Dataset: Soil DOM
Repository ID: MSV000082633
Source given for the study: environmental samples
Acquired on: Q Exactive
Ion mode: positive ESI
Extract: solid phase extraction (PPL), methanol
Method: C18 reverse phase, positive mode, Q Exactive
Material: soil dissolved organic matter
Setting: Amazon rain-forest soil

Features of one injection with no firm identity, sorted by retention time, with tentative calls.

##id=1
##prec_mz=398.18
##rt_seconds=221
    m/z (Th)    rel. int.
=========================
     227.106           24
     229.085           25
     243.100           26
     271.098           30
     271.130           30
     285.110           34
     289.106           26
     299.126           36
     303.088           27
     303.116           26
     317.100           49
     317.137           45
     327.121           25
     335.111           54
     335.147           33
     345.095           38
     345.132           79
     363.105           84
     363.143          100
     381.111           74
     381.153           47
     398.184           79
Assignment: No annotation.

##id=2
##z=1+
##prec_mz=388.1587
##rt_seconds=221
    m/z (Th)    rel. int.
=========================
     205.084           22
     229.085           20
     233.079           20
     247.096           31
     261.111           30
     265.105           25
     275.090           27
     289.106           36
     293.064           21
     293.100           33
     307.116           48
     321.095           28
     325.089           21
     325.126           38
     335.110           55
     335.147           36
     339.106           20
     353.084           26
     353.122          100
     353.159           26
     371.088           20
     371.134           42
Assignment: No annotation.

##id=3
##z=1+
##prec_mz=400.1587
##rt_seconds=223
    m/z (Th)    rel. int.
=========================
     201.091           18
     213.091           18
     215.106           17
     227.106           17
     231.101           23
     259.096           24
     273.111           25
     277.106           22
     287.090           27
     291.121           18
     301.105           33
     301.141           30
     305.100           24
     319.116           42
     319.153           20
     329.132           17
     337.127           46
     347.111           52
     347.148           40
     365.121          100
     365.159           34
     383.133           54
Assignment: Unknown.

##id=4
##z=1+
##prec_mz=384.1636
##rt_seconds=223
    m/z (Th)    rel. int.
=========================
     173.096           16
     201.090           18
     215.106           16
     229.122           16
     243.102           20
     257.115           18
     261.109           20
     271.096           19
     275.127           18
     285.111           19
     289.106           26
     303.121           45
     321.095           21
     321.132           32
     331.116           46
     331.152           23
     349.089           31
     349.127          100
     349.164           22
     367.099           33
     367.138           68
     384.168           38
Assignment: Unassigned.

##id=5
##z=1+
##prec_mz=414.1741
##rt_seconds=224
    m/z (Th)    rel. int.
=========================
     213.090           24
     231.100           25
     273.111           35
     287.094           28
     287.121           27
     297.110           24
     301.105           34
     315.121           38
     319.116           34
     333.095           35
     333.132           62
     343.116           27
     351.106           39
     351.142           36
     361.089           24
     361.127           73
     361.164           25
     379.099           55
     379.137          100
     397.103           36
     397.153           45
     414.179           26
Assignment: No confident match or formula.

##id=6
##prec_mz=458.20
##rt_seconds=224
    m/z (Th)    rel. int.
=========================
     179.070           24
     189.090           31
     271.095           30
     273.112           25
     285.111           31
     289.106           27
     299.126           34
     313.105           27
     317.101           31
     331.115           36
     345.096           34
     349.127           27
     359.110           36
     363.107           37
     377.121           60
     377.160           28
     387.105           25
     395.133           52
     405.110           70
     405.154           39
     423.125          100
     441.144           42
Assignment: Unknown.

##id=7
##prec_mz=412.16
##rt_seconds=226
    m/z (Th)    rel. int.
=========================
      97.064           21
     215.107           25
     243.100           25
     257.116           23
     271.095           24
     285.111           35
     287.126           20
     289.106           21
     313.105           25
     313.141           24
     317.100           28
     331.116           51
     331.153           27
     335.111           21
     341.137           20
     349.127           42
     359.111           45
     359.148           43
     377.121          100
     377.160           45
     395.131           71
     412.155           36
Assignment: By mass alone: 97.064 C6H9O+.

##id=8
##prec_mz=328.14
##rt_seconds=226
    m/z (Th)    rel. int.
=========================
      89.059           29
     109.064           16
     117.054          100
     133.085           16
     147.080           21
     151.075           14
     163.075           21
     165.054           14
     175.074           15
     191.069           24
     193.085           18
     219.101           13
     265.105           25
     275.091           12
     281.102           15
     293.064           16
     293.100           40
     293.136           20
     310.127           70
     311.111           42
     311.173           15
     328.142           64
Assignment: By mass alone: 133.085 C6H13O3+, 117.054 C5H9O3+, 109.064 C7H9O+, 89.059 C4H9O2+. Possible markers: 133.085 (polyethylene glycol unit), 89.059 (polyethylene glycol unit).

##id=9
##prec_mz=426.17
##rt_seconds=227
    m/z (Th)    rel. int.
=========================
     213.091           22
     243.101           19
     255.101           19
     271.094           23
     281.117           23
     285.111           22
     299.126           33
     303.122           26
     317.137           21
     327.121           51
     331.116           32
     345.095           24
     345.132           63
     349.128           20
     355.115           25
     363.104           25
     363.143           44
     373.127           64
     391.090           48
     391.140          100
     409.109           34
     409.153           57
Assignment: Unknown.

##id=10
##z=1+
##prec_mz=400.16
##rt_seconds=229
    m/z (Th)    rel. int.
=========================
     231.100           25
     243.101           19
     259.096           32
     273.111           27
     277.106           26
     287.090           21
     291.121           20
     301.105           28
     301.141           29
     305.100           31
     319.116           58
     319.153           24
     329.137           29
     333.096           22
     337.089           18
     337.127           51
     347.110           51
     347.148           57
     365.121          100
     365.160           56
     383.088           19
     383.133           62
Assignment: No confident match or formula.

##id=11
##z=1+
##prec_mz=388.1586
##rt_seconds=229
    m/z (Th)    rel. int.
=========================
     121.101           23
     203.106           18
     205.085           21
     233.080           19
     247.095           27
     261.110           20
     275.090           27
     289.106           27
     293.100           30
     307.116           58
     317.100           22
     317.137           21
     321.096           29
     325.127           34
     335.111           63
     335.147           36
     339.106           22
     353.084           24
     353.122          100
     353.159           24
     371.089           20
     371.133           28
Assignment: By mass alone: 121.101 C9H13+.

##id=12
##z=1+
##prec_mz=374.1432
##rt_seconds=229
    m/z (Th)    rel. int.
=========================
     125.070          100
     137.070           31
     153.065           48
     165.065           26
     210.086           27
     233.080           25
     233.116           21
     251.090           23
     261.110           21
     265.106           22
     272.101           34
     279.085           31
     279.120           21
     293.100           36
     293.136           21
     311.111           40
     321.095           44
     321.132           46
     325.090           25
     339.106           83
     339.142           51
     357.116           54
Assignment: By mass alone: 137.070 C7H9N2O+, 125.070 C6H9N2O+.

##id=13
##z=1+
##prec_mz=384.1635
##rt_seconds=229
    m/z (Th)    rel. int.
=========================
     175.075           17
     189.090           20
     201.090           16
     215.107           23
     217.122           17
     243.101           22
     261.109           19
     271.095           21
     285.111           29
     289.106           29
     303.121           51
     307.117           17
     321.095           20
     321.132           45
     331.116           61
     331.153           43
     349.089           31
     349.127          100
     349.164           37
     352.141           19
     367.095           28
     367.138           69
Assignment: Not annotated.

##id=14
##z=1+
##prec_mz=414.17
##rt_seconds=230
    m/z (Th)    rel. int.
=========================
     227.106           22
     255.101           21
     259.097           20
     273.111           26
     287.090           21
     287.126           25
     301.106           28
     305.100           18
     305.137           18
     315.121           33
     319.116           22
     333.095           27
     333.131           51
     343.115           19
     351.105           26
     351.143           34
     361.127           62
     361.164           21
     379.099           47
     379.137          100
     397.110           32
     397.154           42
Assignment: Reads as metal adduct ion. A better scan would help confirm this.

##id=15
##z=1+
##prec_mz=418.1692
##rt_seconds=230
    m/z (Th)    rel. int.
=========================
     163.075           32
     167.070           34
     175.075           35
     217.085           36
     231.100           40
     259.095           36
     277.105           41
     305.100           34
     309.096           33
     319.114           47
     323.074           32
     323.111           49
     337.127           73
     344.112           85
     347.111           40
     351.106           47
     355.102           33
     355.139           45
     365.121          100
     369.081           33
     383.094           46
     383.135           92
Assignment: No annotation.

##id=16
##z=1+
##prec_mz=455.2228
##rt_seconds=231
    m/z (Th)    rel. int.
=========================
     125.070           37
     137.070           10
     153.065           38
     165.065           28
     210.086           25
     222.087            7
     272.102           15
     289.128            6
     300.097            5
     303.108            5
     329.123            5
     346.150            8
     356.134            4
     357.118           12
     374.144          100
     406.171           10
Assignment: By mass alone: 153.065 C7H9N2O2+, 137.070 C7H9N2O+, 125.070 C6H9N2O+.

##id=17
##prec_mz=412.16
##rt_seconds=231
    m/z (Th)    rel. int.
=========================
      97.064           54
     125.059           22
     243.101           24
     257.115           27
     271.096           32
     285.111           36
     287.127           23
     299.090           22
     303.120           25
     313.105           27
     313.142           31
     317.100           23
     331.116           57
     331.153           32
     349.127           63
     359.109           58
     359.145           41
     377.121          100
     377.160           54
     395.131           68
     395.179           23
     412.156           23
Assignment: By mass alone: 125.059 C7H9O2+, 97.064 C6H9O+.

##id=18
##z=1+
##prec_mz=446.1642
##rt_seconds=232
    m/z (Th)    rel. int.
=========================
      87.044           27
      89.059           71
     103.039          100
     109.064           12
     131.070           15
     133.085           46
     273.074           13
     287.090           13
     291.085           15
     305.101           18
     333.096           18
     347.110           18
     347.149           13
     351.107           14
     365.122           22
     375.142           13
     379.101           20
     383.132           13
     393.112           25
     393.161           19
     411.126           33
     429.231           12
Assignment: By mass alone: 133.085 C6H13O3+, 131.070 C6H11O3+, 109.064 C7H9O+, 103.039 C4H7O3+, 89.059 C4H9O2+, 87.044 C4H7O2+. Possible markers: 133.085 (polyethylene glycol unit), 89.059 (polyethylene glycol unit).

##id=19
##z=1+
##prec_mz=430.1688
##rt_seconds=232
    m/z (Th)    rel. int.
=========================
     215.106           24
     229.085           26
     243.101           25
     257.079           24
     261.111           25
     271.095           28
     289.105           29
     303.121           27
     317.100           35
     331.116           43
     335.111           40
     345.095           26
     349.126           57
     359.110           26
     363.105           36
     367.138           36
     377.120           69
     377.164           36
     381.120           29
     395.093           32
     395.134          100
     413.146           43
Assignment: No annotation.

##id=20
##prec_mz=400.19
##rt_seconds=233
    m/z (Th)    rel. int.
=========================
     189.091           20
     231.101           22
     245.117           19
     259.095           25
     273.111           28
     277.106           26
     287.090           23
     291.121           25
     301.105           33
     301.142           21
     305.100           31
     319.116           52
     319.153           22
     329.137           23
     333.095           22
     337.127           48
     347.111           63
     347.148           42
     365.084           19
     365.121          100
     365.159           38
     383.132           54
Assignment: Reads as metal adduct ion.

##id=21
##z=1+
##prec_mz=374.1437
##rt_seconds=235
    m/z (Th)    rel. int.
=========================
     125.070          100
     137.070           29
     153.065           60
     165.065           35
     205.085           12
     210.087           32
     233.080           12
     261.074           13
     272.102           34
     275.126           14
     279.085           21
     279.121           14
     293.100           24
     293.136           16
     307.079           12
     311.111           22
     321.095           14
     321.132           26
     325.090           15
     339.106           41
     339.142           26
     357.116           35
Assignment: By mass alone: 153.065 C7H9N2O2+, 137.070 C7H9N2O+, 125.070 C6H9N2O+.

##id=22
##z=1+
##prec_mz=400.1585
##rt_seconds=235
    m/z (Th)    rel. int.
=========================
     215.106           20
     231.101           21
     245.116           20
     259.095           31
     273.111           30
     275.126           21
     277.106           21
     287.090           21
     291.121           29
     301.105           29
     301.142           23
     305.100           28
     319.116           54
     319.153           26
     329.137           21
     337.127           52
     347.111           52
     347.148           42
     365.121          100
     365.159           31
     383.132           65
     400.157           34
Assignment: Unknown.
